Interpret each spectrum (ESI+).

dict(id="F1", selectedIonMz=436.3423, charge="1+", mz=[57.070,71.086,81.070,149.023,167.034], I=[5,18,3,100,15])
Likely formula C26H42O4 ([M+NH4]+, ion C26H46NO4+). Likely class: Benzene and substituted derivatives. Retention 124 s.
Candidates for C26H42O4 [M+NH4]+, with the chance of each: Dinonyl phthalate, CCCCCCCCCOC(=O)c1ccccc1C(=O)OCCCCCCCCC: 0.11 | Octyl decyl phthalate, CCCCCCCCCCOC(=O)c1ccccc1C(=O)OCCCCCCCC: 0.05 | 1-O-heptyl 2-O-undecyl benzene-1,2-dicarboxylate, CCCCCCCCCCCOC(=O)c1ccccc1C(=O)OCCCCCCC: 0.04 | bis(2-ethylheptyl) benzene-1,2-dicarboxylate, CCCCCC(CC)COC(=O)c1ccccc1C(=O)OCC(CC)CCCCC: 0.03 | not listed: 0.77
Fragment ions: 167.034: C8H7O4+ | 149.023: C8H5O3+ | 71.086: C5H11+ | 57.070: C4H9+

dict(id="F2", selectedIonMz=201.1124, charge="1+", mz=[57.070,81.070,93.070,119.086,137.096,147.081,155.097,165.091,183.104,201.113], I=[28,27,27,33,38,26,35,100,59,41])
Likely formula C10H16O4 ([M+H]+, ion C10H17O4+). Retention 108 s.
Fragment ions: 201.113: precursor | 165.091: C10H13O2+ (loss of 2 H2O) | 147.081: C10H11O+ (loss of 3 H2O) | 137.096: C9H13O+ (loss of CH2O2 + H2O) | 119.086: C9H11+ (loss of CH6O4) | 93.070: C7H9+ | 81.070: C6H9+ | 57.070: C4H9+

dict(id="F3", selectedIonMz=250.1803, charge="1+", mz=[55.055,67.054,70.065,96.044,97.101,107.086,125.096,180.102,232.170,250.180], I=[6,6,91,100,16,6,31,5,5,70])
Tentatively 1-(2,3-dihydro-1H-pyrrol-1-yl)-2-methyldec-8-ene-1,3-dione, CC=CCCCCC(=O)C(C)C(=O)N1C=CCC1 (C15H23NO2, [M+H]+). Retention 98 s.
Candidates for C15H23NO2 [M+H]+, with the chance of each: 1-(2,3-dihydro-1H-pyrrol-1-yl)-2-methyldec-8-ene-1,3-dione, CC=CCCCCC(=O)C(C)C(=O)N1C=CCC1: 0.51 | not listed: 0.49
Fragment ions: 250.180: precursor | 232.170: C15H22NO+ (loss of H2O) | 180.102: C10H14NO2+ (loss of C5H10) | 125.096: C8H13O+ | 107.086: C8H11+ | 97.101: C7H13+ | 96.044: C5H6NO+ | 70.065: C4H8N+ | 67.054: C5H7+ | 55.055: C4H7+

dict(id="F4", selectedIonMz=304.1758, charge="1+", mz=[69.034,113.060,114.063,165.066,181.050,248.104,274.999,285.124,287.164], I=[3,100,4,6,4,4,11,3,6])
Composition C14H26NO6+; not identified further. This scan alone may not settle the call. Retention 122 s.
Fragment ions: 113.060: C6H9O2+

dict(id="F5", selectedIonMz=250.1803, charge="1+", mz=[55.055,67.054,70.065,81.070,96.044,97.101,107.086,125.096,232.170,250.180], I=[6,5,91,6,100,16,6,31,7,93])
Tentatively 1-(2,3-dihydro-1H-pyrrol-1-yl)-2-methyldec-8-ene-1,3-dione, CC=CCCCCC(=O)C(C)C(=O)N1C=CCC1 (C15H23NO2, [M+H]+). Likely class: Organooxygen compounds. Retention 108 s.
Candidates for C15H23NO2 [M+H]+, with the chance of each: 1-(2,3-dihydro-1H-pyrrol-1-yl)-2-methyldec-8-ene-1,3-dione, CC=CCCCCC(=O)C(C)C(=O)N1C=CCC1: 0.51 | not listed: 0.49
Fragment ions: 250.180: precursor | 232.170: C15H22NO+ (loss of H2O) | 125.096: C8H13O+ | 107.086: C8H11+ | 97.101: C7H13+ | 96.044: C5H6NO+ | 81.070: C6H9+ | 70.065: C4H8N+ | 67.054: C5H7+ | 55.055: C4H7+

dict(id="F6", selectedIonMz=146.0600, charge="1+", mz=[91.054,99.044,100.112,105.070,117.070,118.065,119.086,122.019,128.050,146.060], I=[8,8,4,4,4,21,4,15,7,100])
Tentative composition C9H8NO+. Retention 114 s.

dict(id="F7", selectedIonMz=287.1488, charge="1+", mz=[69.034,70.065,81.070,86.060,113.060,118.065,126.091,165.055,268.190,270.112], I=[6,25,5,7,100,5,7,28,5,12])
Fragments with one fitting formula: 126.091 C7H12NO+, 118.065 C8H8N+, 113.060 C6H9O2+, 86.060 C4H8NO+, 81.070 C6H9+, 70.065 C4H8N+, 69.034 C4H5O+. Possible markers: 70.065 (proline immonium). Retention 116 s.

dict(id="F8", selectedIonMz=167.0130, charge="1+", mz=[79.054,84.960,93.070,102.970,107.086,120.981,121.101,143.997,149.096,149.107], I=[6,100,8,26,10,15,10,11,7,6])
Likely inorganic or metal-containing ion. Retention 126 s.

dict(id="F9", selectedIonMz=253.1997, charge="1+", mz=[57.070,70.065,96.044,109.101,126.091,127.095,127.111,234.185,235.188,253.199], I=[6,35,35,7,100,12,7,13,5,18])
Composition C15H26NO2+; not identified further. The selected precursor is its M+1 isotope peak. Retention 104 s.

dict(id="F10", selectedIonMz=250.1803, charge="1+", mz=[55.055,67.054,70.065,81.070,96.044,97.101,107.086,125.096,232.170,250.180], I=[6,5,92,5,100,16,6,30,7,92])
Tentatively 1-(2,3-dihydro-1H-pyrrol-1-yl)-2-methyldec-8-ene-1,3-dione, CC=CCCCCC(=O)C(C)C(=O)N1C=CCC1 (C15H23NO2, [M+H]+). Likely class: Organooxygen compounds. Retention 119 s.
Candidates for C15H23NO2 [M+H]+, with the chance of each: 1-(2,3-dihydro-1H-pyrrol-1-yl)-2-methyldec-8-ene-1,3-dione, CC=CCCCCC(=O)C(C)C(=O)N1C=CCC1: 0.51 | not listed: 0.49
Fragment ions: 250.180: precursor | 232.170: C15H22NO+ (loss of H2O) | 125.096: C8H13O+ | 107.086: C8H11+ | 97.101: C7H13+ | 96.044: C5H6NO+ | 81.070: C6H9+ | 70.065: C4H8N+ | 67.054: C5H7+ | 55.055: C4H7+

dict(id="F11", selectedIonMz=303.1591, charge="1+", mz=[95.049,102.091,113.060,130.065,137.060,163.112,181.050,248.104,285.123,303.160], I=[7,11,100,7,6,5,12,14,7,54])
Likely formula C18H22O4 ([M+H]+, ion C18H23O4+). Retention 112 s.
Candidates for C18H22O4 [M+H]+, with the chance of each: Solanapyrone A, COc1cc(C2C(C)C=CC3CCCCC32)oc(=O)c1C=O: 0.09 | prosolanapyrone III, CC=CC=CCCCCC=Cc1cc(OC)c(C=O)c(=O)o1: 0.08 | not listed: 0.83
Fragment ions: 303.160: precursor | 248.104: C14H16O4+• | 181.050: C9H9O4+ | 163.112: C11H15O+ | 137.060: C8H9O2+ | 113.060: C6H9O2+ | 95.049: C6H7O+

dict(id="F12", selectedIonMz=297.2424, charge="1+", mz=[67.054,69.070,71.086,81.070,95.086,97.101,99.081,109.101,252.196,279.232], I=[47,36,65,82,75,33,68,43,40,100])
Losses from the precursor: H2O to 279.232. Fragments with one fitting formula: 109.101 C8H13+, 99.081 C6H11O+, 97.101 C7H13+, 95.086 C7H11+, 81.070 C6H9+, 71.086 C5H11+, 69.070 C5H9+, 67.054 C5H7+. Retention 95 s.

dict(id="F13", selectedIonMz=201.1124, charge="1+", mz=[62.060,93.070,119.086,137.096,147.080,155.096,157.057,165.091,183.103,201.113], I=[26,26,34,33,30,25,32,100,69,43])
Likely formula C10H16O4 ([M+H]+, ion C10H17O4+). Retention 96 s.
Fragment ions: 201.113: precursor | 165.091: C10H13O2+ (loss of 2 H2O) | 147.080: C10H11O+ (loss of 3 H2O) | 137.096: C9H13O+ (loss of CH2O2 + H2O) | 119.086: C9H11+ (loss of CH6O4) | 93.070: C7H9+

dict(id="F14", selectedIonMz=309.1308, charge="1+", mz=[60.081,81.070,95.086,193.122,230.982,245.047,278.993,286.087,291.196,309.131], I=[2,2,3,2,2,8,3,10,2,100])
Composition C14H22NaO6+; not identified further. This scan alone may not settle the call. Retention 118 s.

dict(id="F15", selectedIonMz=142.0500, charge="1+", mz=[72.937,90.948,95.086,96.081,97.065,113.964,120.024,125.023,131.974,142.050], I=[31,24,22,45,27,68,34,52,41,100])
Composition C6H8NO3+; not identified further. This scan alone may not settle the call. Retention 99 s.

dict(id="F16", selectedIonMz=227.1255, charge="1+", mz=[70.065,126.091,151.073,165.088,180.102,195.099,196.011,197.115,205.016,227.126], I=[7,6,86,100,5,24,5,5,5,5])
Losses from the precursor: CH4O to 195.099. Fragments with one fitting formula: 70.065 C4H8N+. Candidate ion formulas, none certain: C10H20NaO4+ (59% of fragment height). Retention 96 s.

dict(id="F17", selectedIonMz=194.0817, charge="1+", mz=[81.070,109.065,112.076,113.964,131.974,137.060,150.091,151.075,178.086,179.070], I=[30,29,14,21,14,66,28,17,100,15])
Composition C10H12NO3+; not identified further. Retention 115 s.
Fragment ions: 151.075: C9H11O2+ (loss of HNCO) | 150.091: C9H12NO+ (loss of CO2) | 137.060: C8H9O2+ (loss of C2H3NO) | 112.076: C6H10NO+ (loss of C4H2O2) | 109.065: C7H9O+ (loss of C3H3NO2) | 81.070: C6H9+

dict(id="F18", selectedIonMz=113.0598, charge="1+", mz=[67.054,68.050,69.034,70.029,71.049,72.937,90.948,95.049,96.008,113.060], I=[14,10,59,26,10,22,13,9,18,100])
Composition C6H9O2+; not identified further. Retention 107 s.

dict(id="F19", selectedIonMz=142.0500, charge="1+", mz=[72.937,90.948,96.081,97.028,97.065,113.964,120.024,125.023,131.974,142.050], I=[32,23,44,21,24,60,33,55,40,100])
Composition C6H8NO3+; not identified further. This scan alone may not settle the call. Retention 110 s.

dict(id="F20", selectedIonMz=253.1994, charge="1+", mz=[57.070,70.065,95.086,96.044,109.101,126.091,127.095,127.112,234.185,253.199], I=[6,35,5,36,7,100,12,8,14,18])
Composition C15H26NO2+; not identified further. The selected precursor is its M+1 isotope peak. Retention 125 s.

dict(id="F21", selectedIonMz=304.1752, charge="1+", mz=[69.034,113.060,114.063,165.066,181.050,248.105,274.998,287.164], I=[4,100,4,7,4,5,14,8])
Tentatively C=C(C)C(=O)OCCOCCOCCOC(=O)C(=C)C (C14H22O6, [M+NH4]+). This scan alone may not settle the call. Retention 100 s.
Candidates for C14H22O6 [M+NH4]+, with the chance of each: C=C(C)C(=O)OCCOCCOCCOC(=O)C(=C)C: 0.59 | not listed: 0.41
Fragment ions: 113.060: C6H9O2+ | 69.034: C4H5O+

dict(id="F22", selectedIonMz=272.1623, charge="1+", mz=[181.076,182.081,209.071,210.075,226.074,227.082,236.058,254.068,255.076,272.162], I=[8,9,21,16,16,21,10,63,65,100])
Composition C15H23NNaO2+; not identified further. Another ion of the same compound would help confirm this. Much of the strong signal is not assigned to this ion. Retention 103 s.

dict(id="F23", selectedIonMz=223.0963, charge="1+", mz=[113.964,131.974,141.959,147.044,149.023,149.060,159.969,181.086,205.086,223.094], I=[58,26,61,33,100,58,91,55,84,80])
Losses from the precursor: H2O to 205.086, C2H2O to 181.086. Retention 121 s.

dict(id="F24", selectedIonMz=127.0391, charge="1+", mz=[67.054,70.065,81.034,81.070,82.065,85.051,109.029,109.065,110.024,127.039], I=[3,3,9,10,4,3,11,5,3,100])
Losses from the precursor: H2O to 109.029, CH2O2 to 81.034. Fragments with one fitting formula: 109.029 C6H5O2+, 81.034 C5H5O+, 67.054 C5H7+. Retention 119 s.

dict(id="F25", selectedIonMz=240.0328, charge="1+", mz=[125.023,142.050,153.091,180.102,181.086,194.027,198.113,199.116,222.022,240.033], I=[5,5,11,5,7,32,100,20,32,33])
Losses from the precursor: H2O to 222.022, CH2O2 to 194.027. Fragments with one fitting formula: 125.023 C6H5O3+. Retention 125 s.

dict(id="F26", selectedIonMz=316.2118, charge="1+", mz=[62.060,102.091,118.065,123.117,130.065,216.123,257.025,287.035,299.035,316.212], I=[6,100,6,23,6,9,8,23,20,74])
[M+H]+ of C16H29NO5; a weak lead is COC(=O)CCC(=O)OCCN1C(C)(C)CC(O)CC1(C)C or something close to it. Retention 103 s.
Candidates for C16H29NO5 [M+H]+, with the chance of each: COC(=O)CCC(=O)OCCN1C(C)(C)CC(O)CC1(C)C: 0.12 | C=C(CC(=O)OC)OOCCN1C(C)(C)CC(O)CC1(C)C: 0.03 | not listed: 0.85
Fragment ions: 316.212: precursor | 216.123: C10H18NO4+ | 130.065: C9H8N+ | 123.117: C9H15+ | 118.065: C8H8N+ | 102.091: C5H12NO+ | 62.060: C2H8NO+

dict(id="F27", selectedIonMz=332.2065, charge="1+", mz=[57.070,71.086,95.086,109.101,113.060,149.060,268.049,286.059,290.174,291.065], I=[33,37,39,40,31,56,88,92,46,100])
Tentative composition C16H30NO6+. This scan alone may not settle the call. Retention 113 s.

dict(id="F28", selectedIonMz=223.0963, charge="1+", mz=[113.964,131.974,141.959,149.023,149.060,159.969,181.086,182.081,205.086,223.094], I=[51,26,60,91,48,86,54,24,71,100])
Losses from the precursor: H2O to 205.086, C2H2O to 181.086. Retention 109 s.

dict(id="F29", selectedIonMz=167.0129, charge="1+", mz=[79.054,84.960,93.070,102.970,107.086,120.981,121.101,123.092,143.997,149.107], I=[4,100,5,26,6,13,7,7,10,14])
Reads as calcium adduct ion (CaC5H7N2O2+). Retention 104 s.

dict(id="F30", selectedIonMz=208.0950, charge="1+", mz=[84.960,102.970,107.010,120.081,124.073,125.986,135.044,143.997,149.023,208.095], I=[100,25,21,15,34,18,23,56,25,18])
Tentative composition C9H15NNaO3+. Another ion of the same compound would help confirm this. Much of the strong signal is not assigned to this ion. Retention 104 s.

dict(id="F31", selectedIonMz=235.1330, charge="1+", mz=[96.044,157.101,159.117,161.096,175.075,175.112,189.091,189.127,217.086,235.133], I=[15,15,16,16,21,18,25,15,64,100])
Losses from the precursor: CH2O2 to 189.127, C2H6O to 189.091, C2H4O2 to 175.112. Fragments with one fitting formula: 159.117 C12H15+, 157.101 C12H13+. Retention 110 s.

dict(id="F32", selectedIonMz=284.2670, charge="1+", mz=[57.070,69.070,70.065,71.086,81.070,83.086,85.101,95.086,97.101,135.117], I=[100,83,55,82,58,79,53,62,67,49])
Fragments with one fitting formula: 83.086 C6H11+, 81.070 C6H9+, 71.086 C5H11+, 70.065 C4H8N+, 69.070 C5H9+, 57.070 C4H9+. Possible markers: 70.065 (proline immonium). Retention 102 s.

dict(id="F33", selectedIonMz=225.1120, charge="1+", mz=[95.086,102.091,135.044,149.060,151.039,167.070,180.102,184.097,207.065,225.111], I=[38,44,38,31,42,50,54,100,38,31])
Fragments with one fitting formula: 102.091 C5H12NO+, 95.086 C7H11+. Retention 120 s.

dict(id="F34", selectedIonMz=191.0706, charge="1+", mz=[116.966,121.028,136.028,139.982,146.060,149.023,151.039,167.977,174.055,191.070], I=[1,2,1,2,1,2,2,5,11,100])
Tentative composition C11H11O3+. This scan alone may not settle the call. Retention 105 s.

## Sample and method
Sample origin: Alternaria
MS platform: Q Exactive
Material: fungal culture extract
Time: 3 weeks
Extract: ethyl acetate
Method: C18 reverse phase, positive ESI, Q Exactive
Data set: Chemical and Genetic Fungal Diversity
